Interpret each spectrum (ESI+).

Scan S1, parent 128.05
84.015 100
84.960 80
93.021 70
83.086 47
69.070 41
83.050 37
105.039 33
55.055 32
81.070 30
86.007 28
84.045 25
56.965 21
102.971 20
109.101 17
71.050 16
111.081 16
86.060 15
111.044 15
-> Formula: undetermined. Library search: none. Observed at 7.6 min.

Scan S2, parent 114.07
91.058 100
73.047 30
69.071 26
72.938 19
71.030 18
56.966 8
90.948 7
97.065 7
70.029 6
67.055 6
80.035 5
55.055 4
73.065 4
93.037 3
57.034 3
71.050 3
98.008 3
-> Low-mass fragments fit 69.071 C5H9+, 67.055 C5H7+. Formula: undetermined. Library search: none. Observed at 7.6 min.

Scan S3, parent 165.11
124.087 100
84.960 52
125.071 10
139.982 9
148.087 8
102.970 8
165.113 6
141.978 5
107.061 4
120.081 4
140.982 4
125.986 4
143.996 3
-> Formula: undetermined. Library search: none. Observed at 7.6 min.

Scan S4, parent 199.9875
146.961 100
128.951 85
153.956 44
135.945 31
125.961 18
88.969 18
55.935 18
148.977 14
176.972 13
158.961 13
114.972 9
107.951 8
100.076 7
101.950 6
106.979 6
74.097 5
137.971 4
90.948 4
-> Reads as inorganic or metal-containing ion. Observed at 7.6 min.

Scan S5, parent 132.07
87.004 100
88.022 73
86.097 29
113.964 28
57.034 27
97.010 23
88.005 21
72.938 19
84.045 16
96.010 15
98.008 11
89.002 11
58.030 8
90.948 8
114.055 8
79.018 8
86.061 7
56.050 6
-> Formula: undetermined. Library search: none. Observed at 7.6 min.

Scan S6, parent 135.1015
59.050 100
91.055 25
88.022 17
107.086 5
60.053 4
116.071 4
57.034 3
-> Low-mass fragments fit 59.050 C3H7O+. Formula: undetermined. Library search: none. Observed at 7.6 min.

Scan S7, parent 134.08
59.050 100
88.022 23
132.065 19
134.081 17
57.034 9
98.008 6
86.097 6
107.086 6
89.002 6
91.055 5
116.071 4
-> Low-mass fragments fit 132.065 C5H10NO3+, 86.097 C5H12N+, 59.050 C3H7O+. Formula: undetermined. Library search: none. Observed at 7.6 min.

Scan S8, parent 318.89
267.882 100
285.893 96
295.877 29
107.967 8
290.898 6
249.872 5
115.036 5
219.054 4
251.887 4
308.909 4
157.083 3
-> Reads as inorganic or metal-containing ion. Observed at 7.7 min.

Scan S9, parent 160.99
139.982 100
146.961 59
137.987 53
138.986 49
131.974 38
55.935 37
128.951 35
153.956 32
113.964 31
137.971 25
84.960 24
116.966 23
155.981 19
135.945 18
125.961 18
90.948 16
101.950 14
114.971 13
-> Reads as inorganic or metal-containing ion. Observed at 7.7 min.

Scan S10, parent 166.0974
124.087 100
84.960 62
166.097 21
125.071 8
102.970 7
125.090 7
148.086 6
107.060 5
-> Low-mass fragments fit 125.071 C6H9N2O+, 124.087 C6H10N3+, 107.060 C6H7N2+. Formula: undetermined. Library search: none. Observed at 7.7 min.

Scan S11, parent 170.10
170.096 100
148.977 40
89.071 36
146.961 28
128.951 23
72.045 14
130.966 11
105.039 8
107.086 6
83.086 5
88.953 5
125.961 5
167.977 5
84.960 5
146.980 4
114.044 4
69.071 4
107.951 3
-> Best ion formula, uncertain: C8H13N2O2+. The selected precursor is its M+1 isotope peak. Observed at 7.7 min.

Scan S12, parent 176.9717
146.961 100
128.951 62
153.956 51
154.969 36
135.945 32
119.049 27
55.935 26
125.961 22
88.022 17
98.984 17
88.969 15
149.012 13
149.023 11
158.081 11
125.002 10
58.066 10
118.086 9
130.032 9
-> Reads as inorganic or metal-containing ion. Observed at 7.7 min.

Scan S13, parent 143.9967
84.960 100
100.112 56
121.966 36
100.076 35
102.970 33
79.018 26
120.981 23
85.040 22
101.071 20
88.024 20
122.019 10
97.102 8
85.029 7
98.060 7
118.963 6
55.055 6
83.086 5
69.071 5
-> Low-mass fragments fit 79.018 C5H3O+. Formula: undetermined. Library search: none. Observed at 7.7 min.

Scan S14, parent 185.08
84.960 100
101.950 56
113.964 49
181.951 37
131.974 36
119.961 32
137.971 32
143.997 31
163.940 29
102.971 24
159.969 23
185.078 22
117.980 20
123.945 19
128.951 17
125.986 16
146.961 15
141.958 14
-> Reads as inorganic or metal-containing ion. Observed at 7.7 min.

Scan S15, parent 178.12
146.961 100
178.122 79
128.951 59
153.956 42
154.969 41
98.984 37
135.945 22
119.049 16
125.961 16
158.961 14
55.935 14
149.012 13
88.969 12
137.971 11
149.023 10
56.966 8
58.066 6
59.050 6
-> Low-mass fragments fit 59.050 C3H7O+. Formula: undetermined. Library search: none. Observed at 7.7 min.

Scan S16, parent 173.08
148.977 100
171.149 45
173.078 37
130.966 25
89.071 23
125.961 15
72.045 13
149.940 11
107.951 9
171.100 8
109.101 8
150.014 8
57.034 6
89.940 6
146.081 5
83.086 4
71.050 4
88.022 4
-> Low-mass fragments fit 57.034 C3H5O+. Formula: undetermined. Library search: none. Observed at 7.7 min.

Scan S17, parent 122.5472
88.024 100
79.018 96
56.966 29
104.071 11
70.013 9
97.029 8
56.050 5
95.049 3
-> Formula: undetermined. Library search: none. Observed at 7.7 min.

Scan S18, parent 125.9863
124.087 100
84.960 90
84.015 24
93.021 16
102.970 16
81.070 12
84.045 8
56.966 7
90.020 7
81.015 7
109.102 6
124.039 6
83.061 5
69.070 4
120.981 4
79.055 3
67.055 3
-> Formula: undetermined. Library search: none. Observed at 7.7 min.

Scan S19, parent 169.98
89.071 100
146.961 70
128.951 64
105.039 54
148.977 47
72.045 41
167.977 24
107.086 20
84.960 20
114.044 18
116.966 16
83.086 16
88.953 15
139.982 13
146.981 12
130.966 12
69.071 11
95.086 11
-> Formula: undetermined. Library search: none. Observed at 7.7 min.

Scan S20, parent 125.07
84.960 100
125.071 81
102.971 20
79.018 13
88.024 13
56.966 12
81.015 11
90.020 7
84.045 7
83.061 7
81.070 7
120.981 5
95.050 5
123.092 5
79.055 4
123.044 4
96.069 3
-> Low-mass fragments fit 95.050 C6H7O+, 84.045 C4H6NO+, 83.061 C4H7N2+, 81.070 C6H9+, 79.018 C5H3O+. Formula: undetermined. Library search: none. Observed at 7.8 min.

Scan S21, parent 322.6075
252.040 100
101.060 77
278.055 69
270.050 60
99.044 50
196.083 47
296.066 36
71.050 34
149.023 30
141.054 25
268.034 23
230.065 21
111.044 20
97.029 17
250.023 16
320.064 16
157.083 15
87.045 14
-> Low-mass fragments fit 111.044 C6H7O2+, 101.060 C5H9O2+, 99.044 C5H7O2+, 97.029 C5H5O2+, 87.045 C4H7O2+, 71.050 C4H7O+. Formula: undetermined. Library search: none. Observed at 7.8 min.

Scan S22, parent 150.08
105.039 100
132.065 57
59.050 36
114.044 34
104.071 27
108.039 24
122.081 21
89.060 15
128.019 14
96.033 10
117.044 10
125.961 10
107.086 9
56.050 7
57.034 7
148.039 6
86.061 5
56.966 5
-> Formula: undetermined. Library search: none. Observed at 7.8 min.

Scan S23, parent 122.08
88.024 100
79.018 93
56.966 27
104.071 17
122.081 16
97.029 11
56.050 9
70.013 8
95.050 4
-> Low-mass fragments fit 104.071 C4H10NO2+. Formula: undetermined. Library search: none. Observed at 7.8 min.

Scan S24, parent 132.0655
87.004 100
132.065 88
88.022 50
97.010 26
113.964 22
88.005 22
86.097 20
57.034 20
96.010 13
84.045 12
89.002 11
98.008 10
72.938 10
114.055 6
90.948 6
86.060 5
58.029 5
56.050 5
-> Low-mass fragments fit 114.055 C5H8NO2+, 84.045 C4H6NO+. Formula: undetermined. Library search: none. Observed at 7.8 min.

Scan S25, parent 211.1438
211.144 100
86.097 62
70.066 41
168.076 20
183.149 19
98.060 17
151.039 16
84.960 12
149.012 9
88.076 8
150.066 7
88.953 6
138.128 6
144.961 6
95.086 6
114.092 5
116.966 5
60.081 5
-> Low-mass fragments fit 138.128 C9H16N+, 114.092 C6H12NO+, 98.060 C5H8NO+, 95.086 C7H11+, 88.076 C4H10NO+, 86.097 C5H12N+, 70.066 C4H8N+, 60.081 C3H10N+. Formula: undetermined. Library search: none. Observed at 7.9 min.

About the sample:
Organism or sample type: Nostoc punctiforme
Acquired on: Q Exactive
Preparation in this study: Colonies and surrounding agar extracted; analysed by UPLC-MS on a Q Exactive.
Run details: strain: ATCC 29133 (PCC 73102); extract: colony and surrounding agar; medium: BG11 agar (with nitrogen); genotype: pks2 knockout
Study: Nostoc punctiforme ATCC 29133
